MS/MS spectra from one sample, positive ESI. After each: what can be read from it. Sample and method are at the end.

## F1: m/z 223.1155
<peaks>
151.0576|17 = C9H11S+ (C4H8O lost)
157.1011|5 = C12H13+ (CH6OS lost)
162.0497|5
163.0575|95 = C10H11S+ (C3H8O lost)
172.1245|40 = C13H16+•
176.0652|9
177.0731|55 = C11H13S+ (C2H6O lost)
182.1256|18
205.1046|24 = C13H17S+ (H2O lost)
223.1152|100 = C13H19OS+ precursor
</peaks>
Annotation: Best ion formula, uncertain: C13H19OS+. Estimated probability 0.82. Eluted at 5.8 min.

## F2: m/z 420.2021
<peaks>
69.0335|7 = C4H5O+
74.0964|6
81.0336|6 = C5H5O+
97.0651|6 = C6H9O+
99.0443|6 = C5H7O2+
119.0493|100 = C8H7O+
129.0546|7 = C6H9O3+
137.0595|6 = C8H9O2+
265.1071|12 = C14H17O5+ (C8H13NO2 lost)
283.1177|35 = C14H19O6+ (C8H11NO lost)
</peaks>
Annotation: Ion C22H30NO7+, likely [M+NH4]+ of C22H26O7; structure open. Likely class: Benzene and substituted derivatives. Estimated probability 0.84. Eluted at 5.9 min.

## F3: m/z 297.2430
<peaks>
81.0700|74 = C6H9+
85.0649|60 = C5H9O+
95.0858|93 = C7H11+
107.0858|56 = C8H11+ (C10H22O3 lost)
109.1014|100 = C8H13+ (C10H20O3 lost)
121.1012|75 = C9H13+ (C9H20O3 lost)
123.1169|77 = C9H15+ (C9H18O3 lost)
135.1167|66 = C10H15+ (C8H18O3 lost)
175.1480|93
279.2319|76 = C18H31O2+ (H2O lost)
</peaks>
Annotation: Ion C18H33O3+, likely [M+H]+ of C18H32O3; structure open. Estimated probability 0.72. Eluted at 5.8 min.

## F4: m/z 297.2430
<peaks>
74.0965|100
75.0998|25
81.0700|31 = C6H9+
95.0858|30 = C7H11+
109.1014|32 = C8H13+ (C10H20O3 lost)
121.1013|22 = C9H13+ (C9H20O3 lost)
123.1169|33 = C9H15+ (C9H18O3 lost)
135.1169|18 = C10H15+ (C8H18O3 lost)
175.1481|20
279.2316|25 = C18H31O2+ (H2O lost)
</peaks>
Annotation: Ion C18H33O3+, likely [M+H]+ of C18H32O3; structure open. Estimated probability 0.83. Eluted at 5.7 min.

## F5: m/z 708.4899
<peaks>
57.0701|54 = C4H9+
87.0443|22 = C4H7O2+
89.0599|100 = C4H9O2+
121.0649|16 = C8H9O+
133.0859|58 = C6H13O3+
147.0805|10 = C10H11O+
177.1119|23 = C8H17O4+
233.1903|29 = C16H25O+
277.2162|33 = C18H29O2+
708.4901|17 = C36H70NO12+ precursor
</peaks>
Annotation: [M+NH4]+ of C36H66O12; best candidate, uncertain: Octoxynol-11, CC(C)(C)CC(C)(C)c1ccc(OCCOCCOCCOCCOCCOCCOCCOCCOCCOCCOCCO)cc1. Likely class: Benzene and substituted derivatives. Estimated probability 0.64. Eluted at 5.8 min.
Ranked candidates for C36H66O12 [M+NH4]+: Octoxynol-11, CC(C)(C)CC(C)(C)c1ccc(OCCOCCOCCOCCOCCOCCOCCOCCOCCOCCOCCO)cc1 (64%); CCCCCCCCc1ccc(OCCOCCOCCOCCOCCOCCOCCOCCOCCOCCOCCO)cc1 (3%); not listed (33%)

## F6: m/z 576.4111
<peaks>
57.0701|49 = C4H9+
89.0599|100 = C4H9O2+
121.0649|23 = C8H9O+
133.0859|69 = C6H13O3+
165.0910|21 = C10H13O2+
177.1122|21 = C8H17O4+
233.1901|28 = C16H25O+
277.2162|38 = C18H29O2+
559.3843|32 = C30H55O9+ (NH3 lost)
576.4114|17 = C30H58NO9+ precursor
</peaks>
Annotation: [M+NH4]+ of C30H54O9; best candidate, uncertain: Anapoe-X-114, CC(C)(C)CC(C)(C)c1ccc(OCCOCCOCCOCCOCCOCCOCCOCCO)cc1. Estimated probability 0.54. Eluted at 5.8 min.
Ranked candidates for C30H54O9 [M+NH4]+: Anapoe-X-114, CC(C)(C)CC(C)(C)c1ccc(OCCOCCOCCOCCOCCOCCOCCOCCO)cc1 (54%); CCCCCCCCc1ccc(OCCOCCOCCOCCOCCOCCOCCOCCO)cc1 (11%); not listed (35%)

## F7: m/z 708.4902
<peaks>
57.0701|48 = C4H9+
87.0442|20 = C4H7O2+
89.0599|100 = C4H9O2+
121.0649|15 = C8H9O+
133.0858|63 = C6H13O3+
177.1122|22 = C8H17O4+
233.1904|24 = C16H25O+
277.2161|29 = C18H29O2+
691.4626|16 = C36H67O12+ (NH3 lost)
708.4927|22 = C36H70NO12+ precursor
</peaks>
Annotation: [M+NH4]+ of C36H66O12; best candidate, uncertain: Octoxynol-11, CC(C)(C)CC(C)(C)c1ccc(OCCOCCOCCOCCOCCOCCOCCOCCOCCOCCOCCO)cc1. Likely class: Benzene and substituted derivatives. Estimated probability 0.65. Eluted at 5.9 min.
Ranked candidates for C36H66O12 [M+NH4]+: Octoxynol-11, CC(C)(C)CC(C)(C)c1ccc(OCCOCCOCCOCCOCCOCCOCCOCCOCCOCCOCCO)cc1 (65%); CCCCCCCCc1ccc(OCCOCCOCCOCCOCCOCCOCCOCCOCCOCCOCCO)cc1 (3%); not listed (32%)

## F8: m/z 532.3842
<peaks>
57.0701|56 = C4H9+
89.0599|100
121.0649|34 = C8H9O+
133.0859|66
165.0911|29 = C10H13O2+
177.1122|21
233.1902|32 = C16H25O+
277.2164|39 = C18H29O2+
403.2325|31 = C20H35O8+ (C8H19N lost)
515.3572|45 = C28H51O8+ (NH3 lost)
</peaks>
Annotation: [M+NH4]+ of C28H50O8; best candidate, uncertain: CC(C)(C)CC(C)(C)c1ccc(OCCOCCOCCOCCOCCOCCOCCO)cc1. Estimated probability 0.67. Eluted at 5.7 min.
Ranked candidates for C28H50O8 [M+NH4]+: CC(C)(C)CC(C)(C)c1ccc(OCCOCCOCCOCCOCCOCCOCCO)cc1 (67%); not listed (33%)

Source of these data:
Study organism: Cyanobacteria
Instrument: Q Exactive
Preparation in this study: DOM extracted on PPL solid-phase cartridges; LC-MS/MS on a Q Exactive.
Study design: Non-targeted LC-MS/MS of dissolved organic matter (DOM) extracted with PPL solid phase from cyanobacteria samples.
Material: dissolved organic matter PPL extract
Extract: PPL solid phase extraction
Dataset: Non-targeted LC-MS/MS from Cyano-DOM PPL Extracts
